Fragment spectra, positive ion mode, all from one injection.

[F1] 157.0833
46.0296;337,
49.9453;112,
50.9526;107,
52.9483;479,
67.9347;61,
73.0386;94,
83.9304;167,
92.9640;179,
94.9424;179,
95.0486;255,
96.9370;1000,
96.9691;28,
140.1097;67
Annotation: Likely inorganic or metal-containing ion. Estimated probability 0.80.

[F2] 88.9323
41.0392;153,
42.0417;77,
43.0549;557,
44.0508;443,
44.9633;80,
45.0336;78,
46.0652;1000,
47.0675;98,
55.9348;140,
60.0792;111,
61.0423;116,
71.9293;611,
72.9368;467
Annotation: Reads as iron adduct ion (FeHO2+). Estimated probability 0.97.

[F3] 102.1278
41.0388;48 "C3H5+ (C3H11N lost)",
44.0501;97 "C2H6N+ (C4H10 lost)",
46.0654;375 "C2H8N+ (C4H8 lost)",
57.0702;24,
58.0651;1000 "C3H8N+ (C3H8 lost)",
72.0796;111 "C4H10N+ (C2H6 lost)",
74.0963;374 "C4H12N+ (C2H4 lost)",
102.1276;416 "C6H16N+ (precursor)"
Annotation: [M+H]+ of C6H15N, probably Triethylamine, CCN(CC)CC. Estimated probability 0.80.
Ranked candidates for C6H15N [M+H]+: Triethylamine, CCN(CC)CC (80%); something else (20%)

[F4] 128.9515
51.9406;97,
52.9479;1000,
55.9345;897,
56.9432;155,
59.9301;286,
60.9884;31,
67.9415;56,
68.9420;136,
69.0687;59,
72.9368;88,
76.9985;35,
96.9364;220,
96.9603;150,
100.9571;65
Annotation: Likely inorganic or metal-containing ion. Estimated probability 0.80.

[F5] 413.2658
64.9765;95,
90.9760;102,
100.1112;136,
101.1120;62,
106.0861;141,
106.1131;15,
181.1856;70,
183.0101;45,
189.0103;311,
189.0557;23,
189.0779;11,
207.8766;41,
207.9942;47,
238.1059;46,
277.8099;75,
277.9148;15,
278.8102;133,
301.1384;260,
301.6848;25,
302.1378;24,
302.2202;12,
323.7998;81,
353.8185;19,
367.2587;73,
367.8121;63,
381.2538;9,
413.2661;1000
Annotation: Ion formula probably C24H38NaO4+.

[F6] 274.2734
41.0380;106 "C3H5+",
43.0538;90 "C3H7+",
44.0501;58 "C2H6N+",
57.0338;22 "C3H5O+",
60.0437;105 "C2H6NO+",
88.0746;226 "C4H10NO+",
88.9788;44,
91.0549;19,
102.0908;22 "C5H12NO+",
106.0860;50 "C4H12NO2+",
127.9560;56,
164.8671;25,
165.8666;25,
166.8715;53,
168.8655;44,
182.9014;19,
198.8633;18,
209.8136;6,
212.2349;42,
212.9041;74,
256.2652;101,
257.1127;7,
274.2743;1000 "C16H36NO2+ (precursor)"
Annotation: Likely formula C16H35NO2 ([M+H]+, ion C16H36NO2+). Estimated probability 0.86.
Ranked candidates: Lauryldiethanolamine, CCCCCCCCCCCCN(CCO)CCO as [M+H]+ (27%); Palmitic acid, CCCCCCCCCCCCCCCC(=O)O as [M+NH4]+ (12%); something else (61%)

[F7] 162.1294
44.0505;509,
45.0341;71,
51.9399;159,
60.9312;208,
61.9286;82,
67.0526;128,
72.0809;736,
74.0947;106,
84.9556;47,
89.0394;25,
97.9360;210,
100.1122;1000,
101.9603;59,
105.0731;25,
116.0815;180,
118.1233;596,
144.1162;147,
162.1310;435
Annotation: Small ions: 100.1122 C6H14N+, 72.0809 C4H10N+.

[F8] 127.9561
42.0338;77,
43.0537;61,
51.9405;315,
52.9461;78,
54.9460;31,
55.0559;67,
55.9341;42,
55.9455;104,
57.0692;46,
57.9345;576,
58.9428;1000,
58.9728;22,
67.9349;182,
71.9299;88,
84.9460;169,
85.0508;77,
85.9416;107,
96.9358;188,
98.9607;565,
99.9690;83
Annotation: Likely inorganic or metal-containing ion. Estimated probability 0.80.

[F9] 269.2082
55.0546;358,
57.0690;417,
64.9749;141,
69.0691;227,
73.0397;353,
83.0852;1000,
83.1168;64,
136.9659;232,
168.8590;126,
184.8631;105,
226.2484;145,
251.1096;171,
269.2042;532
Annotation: Small ions: 69.0691 C5H9+, 57.0690 C4H9+, 55.0546 C4H7+.

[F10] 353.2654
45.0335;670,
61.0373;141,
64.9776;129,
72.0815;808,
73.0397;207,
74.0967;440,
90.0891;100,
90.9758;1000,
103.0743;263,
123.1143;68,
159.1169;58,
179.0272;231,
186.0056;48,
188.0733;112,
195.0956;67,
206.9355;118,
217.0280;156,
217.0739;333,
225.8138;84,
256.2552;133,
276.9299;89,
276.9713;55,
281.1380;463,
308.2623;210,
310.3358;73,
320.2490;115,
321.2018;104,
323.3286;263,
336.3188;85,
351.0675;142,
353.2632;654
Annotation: Small ions: 74.0967 C4H12N+, 73.0397 C2H5N2O+, 72.0815 C4H10N+, 45.0335 C2H5O+.

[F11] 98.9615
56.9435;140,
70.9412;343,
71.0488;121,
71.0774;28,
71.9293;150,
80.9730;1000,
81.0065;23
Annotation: Likely inorganic or metal-containing ion. Estimated probability 0.80.

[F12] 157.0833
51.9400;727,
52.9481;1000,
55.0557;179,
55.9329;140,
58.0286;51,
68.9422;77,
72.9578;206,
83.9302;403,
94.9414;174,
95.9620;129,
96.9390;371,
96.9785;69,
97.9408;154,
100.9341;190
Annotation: Likely inorganic or metal-containing ion. Estimated probability 0.80.

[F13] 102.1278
41.0392;127 "C3H5+ (C3H11N lost)",
44.0499;56 "C2H6N+ (C4H10 lost)",
46.0655;440 "C2H8N+ (C4H8 lost)",
56.9345;30,
57.0699;75 "C4H9+ (C2H7N lost)",
58.0656;1000 "C3H8N+ (C3H8 lost)",
72.0808;235 "C4H10N+ (C2H6 lost)",
74.0604;42,
74.0966;632 "C4H12N+ (C2H4 lost)",
86.9397;30,
102.1277;811 "C6H16N+ (precursor)"
Annotation: [M+H]+ of C6H15N, probably Triethylamine, CCN(CC)CC. Estimated probability 0.80.
Ranked candidates for C6H15N [M+H]+: Triethylamine, CCN(CC)CC (80%); something else (20%)

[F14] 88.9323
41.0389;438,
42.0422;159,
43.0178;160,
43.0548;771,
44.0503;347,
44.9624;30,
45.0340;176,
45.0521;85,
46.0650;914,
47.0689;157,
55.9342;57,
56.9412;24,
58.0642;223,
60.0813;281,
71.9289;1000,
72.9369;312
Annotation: Reads as iron adduct ion (FeHO2+). Estimated probability 0.97.

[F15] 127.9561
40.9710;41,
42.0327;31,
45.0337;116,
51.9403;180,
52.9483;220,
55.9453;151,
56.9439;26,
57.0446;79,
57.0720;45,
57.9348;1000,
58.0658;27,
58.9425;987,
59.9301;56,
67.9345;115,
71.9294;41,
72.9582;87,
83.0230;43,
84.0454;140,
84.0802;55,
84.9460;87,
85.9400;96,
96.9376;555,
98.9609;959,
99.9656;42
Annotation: Likely inorganic or metal-containing ion. Estimated probability 0.80.

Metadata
Organism or sample type: Homo sapiens
MS platform: 6545 Q-TOF LC/MS
Dataset: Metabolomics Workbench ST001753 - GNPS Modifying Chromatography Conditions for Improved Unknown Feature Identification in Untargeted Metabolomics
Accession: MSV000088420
